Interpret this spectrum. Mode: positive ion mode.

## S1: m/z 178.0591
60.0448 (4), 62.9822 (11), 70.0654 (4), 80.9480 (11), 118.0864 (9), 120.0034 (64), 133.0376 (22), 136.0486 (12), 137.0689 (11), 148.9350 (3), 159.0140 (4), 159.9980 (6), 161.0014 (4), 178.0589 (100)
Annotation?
Tentative composition C6H9N3NaO2+. A better scan would help confirm this. Observed at 14 s.

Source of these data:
Organism or sample type: Homo sapiens
Acquired on: Q Exactive
Study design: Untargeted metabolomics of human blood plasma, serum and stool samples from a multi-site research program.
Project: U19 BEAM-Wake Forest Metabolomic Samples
Keywords: Serum, Plasma, Fecal
